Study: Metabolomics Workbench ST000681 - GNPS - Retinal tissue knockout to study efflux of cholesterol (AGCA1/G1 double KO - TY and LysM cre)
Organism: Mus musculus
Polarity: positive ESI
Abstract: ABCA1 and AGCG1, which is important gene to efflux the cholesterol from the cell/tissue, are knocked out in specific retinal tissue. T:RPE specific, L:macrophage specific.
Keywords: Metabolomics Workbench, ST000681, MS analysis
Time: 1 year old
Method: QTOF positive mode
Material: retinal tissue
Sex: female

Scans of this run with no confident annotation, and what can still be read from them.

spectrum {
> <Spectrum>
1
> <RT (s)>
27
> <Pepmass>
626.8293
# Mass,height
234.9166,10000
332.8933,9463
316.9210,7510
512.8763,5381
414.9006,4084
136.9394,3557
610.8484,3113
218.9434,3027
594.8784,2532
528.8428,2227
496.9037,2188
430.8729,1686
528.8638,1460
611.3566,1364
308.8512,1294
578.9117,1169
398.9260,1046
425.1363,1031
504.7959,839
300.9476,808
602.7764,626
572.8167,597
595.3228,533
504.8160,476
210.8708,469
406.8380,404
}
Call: Reads as inorganic or metal-containing ion.

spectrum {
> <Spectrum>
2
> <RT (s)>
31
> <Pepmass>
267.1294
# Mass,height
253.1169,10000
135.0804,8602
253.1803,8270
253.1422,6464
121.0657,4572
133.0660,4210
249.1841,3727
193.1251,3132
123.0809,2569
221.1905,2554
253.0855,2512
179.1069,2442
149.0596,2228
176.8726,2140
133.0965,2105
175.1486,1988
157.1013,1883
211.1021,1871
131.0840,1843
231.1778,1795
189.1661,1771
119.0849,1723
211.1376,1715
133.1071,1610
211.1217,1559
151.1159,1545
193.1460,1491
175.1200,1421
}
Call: By mass alone: 133.0965 C5H13N2O2+. No formula scored well. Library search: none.

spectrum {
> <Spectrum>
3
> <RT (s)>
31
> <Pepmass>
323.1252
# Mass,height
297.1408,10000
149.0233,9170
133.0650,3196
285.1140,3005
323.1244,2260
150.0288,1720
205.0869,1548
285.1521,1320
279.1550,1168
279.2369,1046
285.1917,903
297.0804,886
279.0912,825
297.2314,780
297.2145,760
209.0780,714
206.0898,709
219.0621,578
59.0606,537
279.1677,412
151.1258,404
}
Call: Ion formula probably C18H20NaO4+.

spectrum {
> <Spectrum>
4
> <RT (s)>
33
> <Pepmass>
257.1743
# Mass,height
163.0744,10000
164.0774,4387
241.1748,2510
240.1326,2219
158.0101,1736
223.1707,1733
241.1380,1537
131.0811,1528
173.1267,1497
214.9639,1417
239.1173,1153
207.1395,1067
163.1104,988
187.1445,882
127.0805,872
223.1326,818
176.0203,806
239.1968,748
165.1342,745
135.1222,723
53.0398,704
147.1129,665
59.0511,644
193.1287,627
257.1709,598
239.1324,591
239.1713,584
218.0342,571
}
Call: Ion formula probably C14H25O4+. This spectrum alone may not be enough to confirm it. Some main peaks are unassigned, so the spectrum may be mixed.

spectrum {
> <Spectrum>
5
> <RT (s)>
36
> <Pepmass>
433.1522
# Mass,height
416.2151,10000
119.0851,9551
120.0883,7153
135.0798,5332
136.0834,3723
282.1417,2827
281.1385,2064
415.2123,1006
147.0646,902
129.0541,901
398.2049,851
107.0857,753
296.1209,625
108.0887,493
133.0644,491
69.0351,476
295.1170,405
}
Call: By mass alone: 119.0851 C9H11+, 107.0857 C8H11+. No formula scored well. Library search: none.

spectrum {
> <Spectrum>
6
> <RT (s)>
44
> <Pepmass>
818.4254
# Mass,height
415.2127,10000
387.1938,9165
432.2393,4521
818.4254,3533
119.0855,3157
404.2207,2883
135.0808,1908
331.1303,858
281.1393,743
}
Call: By mass alone: 135.0808 C9H11O+, 119.0855 C9H11+. No formula scored well. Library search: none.

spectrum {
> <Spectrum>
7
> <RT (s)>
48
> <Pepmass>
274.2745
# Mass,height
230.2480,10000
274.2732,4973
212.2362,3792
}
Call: Likely formula C16H35NO2 ([M+H]+, ion C16H36NO2+).
Ranked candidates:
Palmitic acid, CCCCCCCCCCCCCCCC(=O)O as [M+NH4]+: 14%
2-hydroxydodecyl-(1-hydroxyethyl)-dimethylazanium, CCCCCCCCCCC(O)C[N+](C)(C)C(C)O as [M]+: 3%
other: 83%
Peak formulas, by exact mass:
212.2362: C14H30N+ loss of C2H6O2
230.2480: C14H32NO+ loss of C2H4O
274.2732: precursor

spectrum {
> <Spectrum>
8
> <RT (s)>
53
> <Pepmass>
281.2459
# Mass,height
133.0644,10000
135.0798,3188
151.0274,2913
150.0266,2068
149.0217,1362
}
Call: Ranked ion formulas (unconfirmed): C18H33O2+ 0.21. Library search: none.

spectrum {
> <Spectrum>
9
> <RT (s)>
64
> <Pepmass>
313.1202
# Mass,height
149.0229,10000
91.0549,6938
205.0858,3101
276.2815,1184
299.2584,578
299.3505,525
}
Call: By mass alone: 91.0549 C7H7+. Often a marker: 91.0549 (benzyl or tropylium); isomers are possible. Ranked ion formulas (unconfirmed): C15H22O5P+ 0.62. If right, neutral C15H21O5P, [M+H]+. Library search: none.

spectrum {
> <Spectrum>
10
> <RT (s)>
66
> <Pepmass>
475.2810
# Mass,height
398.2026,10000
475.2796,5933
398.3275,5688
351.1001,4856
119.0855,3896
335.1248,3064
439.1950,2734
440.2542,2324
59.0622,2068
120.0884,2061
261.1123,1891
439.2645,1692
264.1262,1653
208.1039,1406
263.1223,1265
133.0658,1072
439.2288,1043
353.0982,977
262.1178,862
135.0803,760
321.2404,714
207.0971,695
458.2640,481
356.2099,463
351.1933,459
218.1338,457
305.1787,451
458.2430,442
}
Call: By mass alone: 135.0803 C9H11O+, 119.0855 C9H11+. No formula scored well. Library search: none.

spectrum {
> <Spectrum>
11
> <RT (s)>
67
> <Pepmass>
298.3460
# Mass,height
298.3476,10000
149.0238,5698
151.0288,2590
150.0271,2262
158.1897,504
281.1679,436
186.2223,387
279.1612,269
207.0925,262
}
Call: Ion formula probably C20H44N+. Some main peaks are unassigned, so the spectrum may be mixed.

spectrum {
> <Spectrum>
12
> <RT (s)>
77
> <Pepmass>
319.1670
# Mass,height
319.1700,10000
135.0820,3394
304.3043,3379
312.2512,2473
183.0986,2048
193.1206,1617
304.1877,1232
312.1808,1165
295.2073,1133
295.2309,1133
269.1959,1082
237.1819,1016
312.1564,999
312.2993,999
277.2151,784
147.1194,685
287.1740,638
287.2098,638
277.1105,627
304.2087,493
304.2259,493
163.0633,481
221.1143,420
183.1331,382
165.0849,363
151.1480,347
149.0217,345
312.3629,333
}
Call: By mass alone: 151.1480 C11H19+. No formula scored well. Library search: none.

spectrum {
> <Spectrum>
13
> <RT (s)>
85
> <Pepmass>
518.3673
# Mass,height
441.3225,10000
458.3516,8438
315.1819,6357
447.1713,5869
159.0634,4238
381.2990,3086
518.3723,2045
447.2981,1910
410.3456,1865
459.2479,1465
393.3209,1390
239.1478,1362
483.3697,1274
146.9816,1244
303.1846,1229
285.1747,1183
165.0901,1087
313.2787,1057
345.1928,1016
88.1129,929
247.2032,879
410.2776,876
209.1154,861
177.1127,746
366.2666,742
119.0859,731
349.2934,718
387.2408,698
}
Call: Ion formula probably C27H52NO8+. This spectrum alone may not be enough to confirm it.

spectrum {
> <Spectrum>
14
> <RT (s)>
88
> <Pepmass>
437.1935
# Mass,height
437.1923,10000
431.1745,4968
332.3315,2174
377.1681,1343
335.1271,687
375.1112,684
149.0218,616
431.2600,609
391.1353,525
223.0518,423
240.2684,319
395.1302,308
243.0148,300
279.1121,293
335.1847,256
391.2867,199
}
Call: Ion formula probably C24H30NaO6+.

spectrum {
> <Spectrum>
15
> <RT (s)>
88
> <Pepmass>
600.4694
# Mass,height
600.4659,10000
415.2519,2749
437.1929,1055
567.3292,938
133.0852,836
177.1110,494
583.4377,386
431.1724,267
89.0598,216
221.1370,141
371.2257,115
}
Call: [M+NH4]+ of C30H62O10; probably Polidocanol, CCCCCCCCCCCCOCCOCCOCCOCCOCCOCCOCCOCCOCCO or a near isomer.
Ranked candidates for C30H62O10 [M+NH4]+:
Polidocanol, CCCCCCCCCCCCOCCOCCOCCOCCOCCOCCOCCOCCOCCO: 71%
other: 29%
Peak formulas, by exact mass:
89.0598: C4H9O2+
133.0852: C6H13O3+
177.1110: C8H17O4+
221.1370: C10H21O5+
371.2257: C16H35O9+
415.2519: C18H39O10+ loss of C12H27N
583.4377: C30H63O10+ loss of NH3
600.4659: precursor

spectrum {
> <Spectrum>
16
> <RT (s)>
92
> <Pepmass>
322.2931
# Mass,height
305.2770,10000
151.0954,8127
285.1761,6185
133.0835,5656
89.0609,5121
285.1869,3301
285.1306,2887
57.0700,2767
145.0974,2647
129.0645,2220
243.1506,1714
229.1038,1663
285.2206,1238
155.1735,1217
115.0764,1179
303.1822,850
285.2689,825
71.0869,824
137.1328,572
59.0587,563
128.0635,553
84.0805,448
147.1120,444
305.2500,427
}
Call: By mass alone: 57.0700 C4H9+. No formula scored well. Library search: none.

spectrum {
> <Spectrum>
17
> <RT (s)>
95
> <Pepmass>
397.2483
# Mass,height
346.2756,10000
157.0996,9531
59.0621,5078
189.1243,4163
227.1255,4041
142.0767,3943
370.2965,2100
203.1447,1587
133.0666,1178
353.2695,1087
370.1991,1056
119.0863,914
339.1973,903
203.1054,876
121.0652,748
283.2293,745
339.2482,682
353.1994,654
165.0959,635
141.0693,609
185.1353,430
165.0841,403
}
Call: By mass alone: 141.0693 C11H9+, 121.0652 C8H9O+. No formula scored well. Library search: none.

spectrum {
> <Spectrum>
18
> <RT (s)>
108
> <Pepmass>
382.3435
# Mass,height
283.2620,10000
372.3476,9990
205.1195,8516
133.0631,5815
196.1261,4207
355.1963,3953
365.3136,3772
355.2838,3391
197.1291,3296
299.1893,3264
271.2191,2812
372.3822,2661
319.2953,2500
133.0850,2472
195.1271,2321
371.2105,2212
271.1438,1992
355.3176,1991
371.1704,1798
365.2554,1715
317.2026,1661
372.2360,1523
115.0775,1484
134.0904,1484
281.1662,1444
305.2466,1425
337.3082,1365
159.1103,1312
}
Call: No formula scored well. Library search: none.

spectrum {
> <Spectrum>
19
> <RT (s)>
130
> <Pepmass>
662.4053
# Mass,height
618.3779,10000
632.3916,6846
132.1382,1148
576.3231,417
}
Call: Precursor loses CH2O to 632.3916. Ranked ion formulas (unconfirmed): C40H56NO7+ 0.51. If right, neutral C40H55NO7, [M+H]+. Under C40H56NO7+: fragment formulas: 632.3916 C39H54NO6+, 618.3779 C38H52NO6+, 132.1382 C7H18NO+. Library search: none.
